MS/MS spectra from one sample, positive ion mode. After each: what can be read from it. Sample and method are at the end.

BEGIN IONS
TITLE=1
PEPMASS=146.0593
102.058 21
117.026 15
117.055 17
117.948 16
117.990 15
118.028 34 C7H4NO+ (loss of C2H4)
118.064 364 C8H8N+ (loss of CO)
119.068 31
130.087 22
146.060 999 C9H8NO+ precursor
END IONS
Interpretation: Composition C9H8NO+; not identified further. A better scan would help confirm this. Observed at 63 s.

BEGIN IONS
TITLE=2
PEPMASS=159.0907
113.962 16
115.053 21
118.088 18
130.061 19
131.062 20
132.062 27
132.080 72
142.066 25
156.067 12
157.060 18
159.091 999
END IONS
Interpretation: C10H11N2+; most likely C10H10N2 as [M+H]+. No structure assigned. Observed at 65 s.

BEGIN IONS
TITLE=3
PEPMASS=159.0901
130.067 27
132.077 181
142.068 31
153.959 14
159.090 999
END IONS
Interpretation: Tentative composition C10H11N2+. A better scan would help confirm this. Observed at 67 s.

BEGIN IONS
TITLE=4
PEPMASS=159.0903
105.037 13
118.046 17
118.070 20
130.034 27
130.051 18
132.082 182 C9H10N+ (loss of HCN)
142.065 60 C10H8N+ (loss of NH3)
143.073 16
159.090 999 C10H11N2+ precursor
END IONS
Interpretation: [M+H]+ of C10H10N2; best candidate, uncertain: 1,5-Naphthalenediamine, Nc1cccc2c(N)cccc12. Observed at 68 s.
Ranked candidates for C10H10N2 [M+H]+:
1,5-Naphthalenediamine, Nc1cccc2c(N)cccc12, p=52%
1,6,7,7a-tetrahydropyrrolo[2,3-f]indole, C1=c2cc[nH]c2=CC2CCN=C12, p=8%
6-methyl-5,7-dihydrocyclopenta[b]pyridine-6-carbonitrile, CC1(C#N)Cc2cccnc2C1, p=7%
none of these, p=33%

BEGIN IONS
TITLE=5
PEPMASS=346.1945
86.095 124 C5H12N+
116.069 397 C5H10NO2+
118.087 538 C5H12NO2+
171.075 100 C7H11N2O3+
183.110 557 C9H15N2O2+
201.121 839 C9H17N2O3+
202.124 84
205.095 169
211.106 127 C10H15N2O3+
217.079 195 C8H13N2O5+
217.149 118
229.117 999 C10H17N2O4+
230.120 80
233.092 319 C12H13N2O3+
244.128 114 C10H18N3O4+
247.120 93
262.140 82
310.180 95
328.184 305 C15H26N3O5+ (loss of H2O)
329.190 115
344.192 209
346.198 281
END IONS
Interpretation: [M+H]+ of C15H27N3O6; a weak lead is Glu-Val-Val, CC(C)C(NC(=O)C(NC(=O)C(N)CCC(=O)O)C(C)C)C(=O)O or something close to it. Observed at 69 s.
Ranked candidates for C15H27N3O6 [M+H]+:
Glu-Val-Val, CC(C)C(NC(=O)C(NC(=O)C(N)CCC(=O)O)C(C)C)C(=O)O, p=36%
none of these, p=64%

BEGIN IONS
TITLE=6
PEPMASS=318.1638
86.097 139 C5H12N+
104.036 162
104.048 173 C7H6N+
114.052 142
116.071 245 C5H10NO2+
132.092 318
133.103 175
141.065 176 C6H9N2O2+
159.075 536 C6H11N2O3+
169.060 139 C7H9N2O3+
187.071 999 C7H11N2O4+
189.125 303
190.124 150 C12H16NO+
201.121 417 C9H17N2O3+
217.140 244
229.097 150 C13H13N2O2+ (loss of H11NO4)
230.123 168
245.132 554
260.199 148
300.155 303 C13H22N3O5+ (loss of H2O)
316.190 255
318.165 421 C13H24N3O6+ precursor
END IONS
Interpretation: Tentative composition C13H24N3O6+. A better scan would help confirm this. Observed at 70 s.
Ranked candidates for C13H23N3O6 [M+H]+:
Glu-Gly-Ile, CCC(C)C(NC(=O)CNC(=O)C(N)CCC(=O)O)C(=O)O, p=11%
Glu-Gly-Leu, CC(C)CC(NC(=O)CNC(=O)C(N)CCC(=O)O)C(=O)O, p=3%
none of these, p=86%

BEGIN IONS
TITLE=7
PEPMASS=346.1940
86.096 360 C5H12N+
106.051 123 C3H8NO3+
116.071 438 C5H10NO2+
118.088 709 C5H12NO2+
173.125 158
183.112 605 C9H15N2O2+
187.142 160 C9H19N2O2+
201.122 999 C9H17N2O3+
205.078 188
205.098 189
215.139 263 C10H19N2O3+
217.082 350 C8H13N2O5+
217.154 163 C10H21N2O3+
227.097 121
229.116 976 C10H17N2O4+
230.122 145
233.095 196
247.129 145 C10H19N2O5+ (loss of C5H9NO)
262.136 134 C10H20N3O5+ (loss of C5H8O)
328.187 357 C15H26N3O5+ (loss of H2O)
344.182 361
346.193 513 C15H28N3O6+ precursor
END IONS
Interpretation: [M+H]+ of C15H27N3O6; a weak lead is Glu-Val-Val, CC(C)C(NC(=O)C(NC(=O)C(N)CCC(=O)O)C(C)C)C(=O)O or something close to it. Observed at 71 s.
Ranked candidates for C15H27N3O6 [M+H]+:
Glu-Val-Val, CC(C)C(NC(=O)C(NC(=O)C(N)CCC(=O)O)C(C)C)C(=O)O, p=36%
none of these, p=64%

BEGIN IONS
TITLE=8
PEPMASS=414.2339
147.075 70 C5H11N2O3+
188.066 64 C6H10N3O4+
205.091 44 C6H13N4O4+
227.103 65 C10H15N2O4+
244.127 999
245.129 177
246.136 51
414.232 157 C18H32N5O6+ precursor
END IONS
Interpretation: C18H32N5O6+; most likely C18H31N5O6 as [M+H]+. No structure assigned. A better scan would help confirm this. Observed at 71 s.
Ranked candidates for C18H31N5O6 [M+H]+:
CC(N)C(=O)NC(C(=O)N1CCCC1C(=O)NC(CCC(N)=O)C(=O)O)C(C)C (in silico), p=6%
CCC(C)C(NC(=O)CN)C(=O)N1CCCC1C(=O)NC(CCC(N)=O)C(=O)O (in silico), p=5%
CC(C)CC(NC(=O)CN)C(=O)N1CCCC1C(=O)NC(CCC(N)=O)C(=O)O (in silico), p=3%
none of these, p=86%

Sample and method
Organism or sample type: Staphylococcus pasteuri
Mass spectrometer: maXis
This injection: material: bacterial culture supernatant extract; setting: healthy human skin isolate; extract: methanol; medium: Tryptic Soy Broth
Study: Staphylococcus healthy skin isolates
